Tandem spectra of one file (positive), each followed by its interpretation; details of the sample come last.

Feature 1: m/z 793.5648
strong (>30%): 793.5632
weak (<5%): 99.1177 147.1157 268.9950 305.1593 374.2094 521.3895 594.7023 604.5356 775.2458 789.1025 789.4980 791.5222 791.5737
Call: Ion formula C40H82NaO13+; adduct and structure open. This ion alone may not settle the call. tR 7.6 min.

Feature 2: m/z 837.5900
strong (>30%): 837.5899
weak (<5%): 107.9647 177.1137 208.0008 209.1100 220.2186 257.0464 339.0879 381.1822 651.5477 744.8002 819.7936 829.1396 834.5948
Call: Tentative composition C42H86NaO14+. This ion alone may not settle the call. tR 7.6 min.

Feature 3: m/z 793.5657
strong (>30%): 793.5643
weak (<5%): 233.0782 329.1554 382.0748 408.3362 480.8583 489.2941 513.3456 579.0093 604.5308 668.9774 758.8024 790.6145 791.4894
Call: Tentative composition C40H82NaO13+. This ion alone may not settle the call. tR 7.6 min.

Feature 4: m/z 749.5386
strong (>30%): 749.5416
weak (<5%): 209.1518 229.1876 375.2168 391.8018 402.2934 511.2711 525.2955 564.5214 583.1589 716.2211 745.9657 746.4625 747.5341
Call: Tentative composition C38H78NaO12+. This ion alone may not settle the call. tR 7.6 min.

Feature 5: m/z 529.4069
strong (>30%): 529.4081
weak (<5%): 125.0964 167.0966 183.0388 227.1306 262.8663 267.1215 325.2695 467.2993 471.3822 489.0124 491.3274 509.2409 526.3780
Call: Tentative composition C28H58NaO7+. This ion alone may not settle the call. tR 7.6 min.

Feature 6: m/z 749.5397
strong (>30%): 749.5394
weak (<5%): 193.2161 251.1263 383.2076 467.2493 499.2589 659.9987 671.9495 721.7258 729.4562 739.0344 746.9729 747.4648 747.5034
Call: Ion formula C38H78NaO12+; adduct and structure open. This ion alone may not settle the call. tR 7.7 min.

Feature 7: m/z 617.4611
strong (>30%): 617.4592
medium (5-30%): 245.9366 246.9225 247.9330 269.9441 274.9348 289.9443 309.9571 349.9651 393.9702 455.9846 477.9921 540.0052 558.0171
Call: Tentative composition C32H66NaO9+. This ion alone may not settle the call. tR 7.7 min.

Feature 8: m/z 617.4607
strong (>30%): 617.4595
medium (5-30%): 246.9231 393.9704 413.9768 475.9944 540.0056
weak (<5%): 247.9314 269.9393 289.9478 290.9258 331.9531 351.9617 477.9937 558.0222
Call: Ion formula C32H66NaO9+; adduct and structure open. This ion alone may not settle the call. tR 7.7 min.
